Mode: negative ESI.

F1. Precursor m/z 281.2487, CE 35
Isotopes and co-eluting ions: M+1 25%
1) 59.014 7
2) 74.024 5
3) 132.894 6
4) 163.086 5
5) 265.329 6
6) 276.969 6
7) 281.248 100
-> Tentative composition C18H33O2-. May be an in-source fragment. Retention 120 s.

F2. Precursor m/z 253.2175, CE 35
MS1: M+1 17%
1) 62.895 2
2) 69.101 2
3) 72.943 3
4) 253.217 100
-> Tentative composition C16H29O2-. May be an in-source fragment. Retention 121 s.

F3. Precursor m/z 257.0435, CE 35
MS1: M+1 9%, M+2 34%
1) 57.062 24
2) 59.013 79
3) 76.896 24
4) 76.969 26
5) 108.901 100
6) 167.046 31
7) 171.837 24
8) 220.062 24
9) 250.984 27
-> Likely inorganic or metal-containing ion. A better scan would help confirm this. Estimated probability 0.78. Retention 121 s.

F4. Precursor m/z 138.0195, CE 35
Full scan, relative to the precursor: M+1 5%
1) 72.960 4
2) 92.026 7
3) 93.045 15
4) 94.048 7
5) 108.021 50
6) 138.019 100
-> Ion C6H4NO3-, likely [M-H]- of C6H5NO3; structure open. Retention 121 s.

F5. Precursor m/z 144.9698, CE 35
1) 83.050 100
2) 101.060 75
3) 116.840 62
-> Likely inorganic or metal-containing ion. A better scan would help confirm this. Estimated probability 0.78. Retention 121 s.

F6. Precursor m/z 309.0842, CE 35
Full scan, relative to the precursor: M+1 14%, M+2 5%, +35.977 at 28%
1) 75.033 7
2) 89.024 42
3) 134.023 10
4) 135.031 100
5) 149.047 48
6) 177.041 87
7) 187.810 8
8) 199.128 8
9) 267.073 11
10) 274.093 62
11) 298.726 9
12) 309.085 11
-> Ion C12H13N4O6-, likely [M-H]- of C12H14N4O6; structure open. Estimated probability 0.82. Retention 121 s.
Peak assignments: m/z 309.085 precursor; m/z 267.073 C10H11N4O5-; m/z 177.041 C7H5N4O2-; m/z 149.047 C6H5N4O-; m/z 135.031 C5H3N4O-; m/z 89.024 C3H5O3-

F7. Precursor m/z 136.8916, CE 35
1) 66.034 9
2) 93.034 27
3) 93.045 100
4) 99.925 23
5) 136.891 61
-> Likely inorganic or metal-containing ion. A better scan would help confirm this. Estimated probability 0.78. The spectrum may be mixed. Retention 122 s.

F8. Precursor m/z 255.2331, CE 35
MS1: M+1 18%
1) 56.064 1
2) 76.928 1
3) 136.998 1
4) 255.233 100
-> Tentative composition C16H31O2-. May be an in-source fragment. Retention 122 s.

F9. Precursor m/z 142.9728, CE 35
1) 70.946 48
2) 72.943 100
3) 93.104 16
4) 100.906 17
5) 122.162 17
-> Likely inorganic or metal-containing ion. Estimated probability 0.65. The spectrum may be mixed. Retention 122 s.

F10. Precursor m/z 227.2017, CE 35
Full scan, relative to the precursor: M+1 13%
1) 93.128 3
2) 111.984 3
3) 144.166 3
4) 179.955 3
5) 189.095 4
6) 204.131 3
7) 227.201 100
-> Tentative composition C14H27O2-. Retention 123 s.

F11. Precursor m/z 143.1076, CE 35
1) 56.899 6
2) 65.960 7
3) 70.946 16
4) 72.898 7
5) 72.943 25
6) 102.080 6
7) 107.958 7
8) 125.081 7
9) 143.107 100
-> Tentative composition C8H15O2-. The spectrum may be mixed. Retention 124 s.

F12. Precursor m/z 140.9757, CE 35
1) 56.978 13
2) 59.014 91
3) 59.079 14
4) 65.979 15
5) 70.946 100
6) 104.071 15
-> Not annotated. Retention 124 s.

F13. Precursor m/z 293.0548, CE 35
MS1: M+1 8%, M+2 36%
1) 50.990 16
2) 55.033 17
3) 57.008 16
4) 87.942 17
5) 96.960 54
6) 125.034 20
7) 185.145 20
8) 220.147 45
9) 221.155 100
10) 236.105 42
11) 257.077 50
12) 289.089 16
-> Ion formula C10H14ClN2O6-; adduct and structure open. A better scan would help confirm this. Some main peaks are unassigned, so the spectrum may be mixed. Retention 125 s.

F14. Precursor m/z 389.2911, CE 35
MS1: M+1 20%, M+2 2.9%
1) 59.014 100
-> Tentative composition C21H41O6-. Estimated probability 0.81. Retention 125 s.
Peak assignments: m/z 59.014 C2H3O2-

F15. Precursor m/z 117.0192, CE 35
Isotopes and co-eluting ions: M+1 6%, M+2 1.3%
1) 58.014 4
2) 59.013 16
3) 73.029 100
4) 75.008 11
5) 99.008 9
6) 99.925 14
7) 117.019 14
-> Tentatively Succinic acid, O=C(O)CCC(=O)O (C4H6O4, [M-H]-). Estimated probability 0.63. Retention 125 s.
Peak assignments: m/z 117.019 precursor; m/z 99.008 C4H3O3-; m/z 75.008 C2H3O3-; m/z 73.029 C3H5O2-; m/z 59.013 C2H3O2-
Candidates for C4H6O4 [M-H]-, with the chance of each: Succinic acid, O=C(O)CCC(=O)O, p=63%; none of these, p=37%

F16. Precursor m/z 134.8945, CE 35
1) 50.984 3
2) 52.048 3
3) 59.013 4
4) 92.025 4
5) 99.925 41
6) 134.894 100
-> Unassigned. Retention 126 s.

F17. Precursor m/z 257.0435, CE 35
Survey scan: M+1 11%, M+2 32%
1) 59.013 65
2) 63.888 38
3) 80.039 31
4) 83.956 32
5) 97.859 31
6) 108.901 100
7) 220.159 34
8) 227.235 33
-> Likely inorganic or metal-containing ion. A better scan would help confirm this. Estimated probability 0.78. Retention 126 s.

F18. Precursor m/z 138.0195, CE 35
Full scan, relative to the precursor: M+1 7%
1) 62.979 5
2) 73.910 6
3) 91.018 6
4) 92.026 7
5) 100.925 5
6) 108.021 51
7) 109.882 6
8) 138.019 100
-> Ion C6H4NO3-, likely [M-H]- of C6H5NO3; structure open. Retention 126 s.

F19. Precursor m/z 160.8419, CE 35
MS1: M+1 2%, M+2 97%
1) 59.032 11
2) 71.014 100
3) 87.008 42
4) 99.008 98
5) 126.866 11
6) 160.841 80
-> Unassigned. Retention 127 s.

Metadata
Organism: Vibrio cholerae
MS platform: Thermo Fusion Orbitrap
Study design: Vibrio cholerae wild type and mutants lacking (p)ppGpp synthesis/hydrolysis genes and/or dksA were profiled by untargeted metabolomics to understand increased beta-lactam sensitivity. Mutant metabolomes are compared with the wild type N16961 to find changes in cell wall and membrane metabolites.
Material: bacterial cells
Method: hilic neg
Strain: N16961 background
Run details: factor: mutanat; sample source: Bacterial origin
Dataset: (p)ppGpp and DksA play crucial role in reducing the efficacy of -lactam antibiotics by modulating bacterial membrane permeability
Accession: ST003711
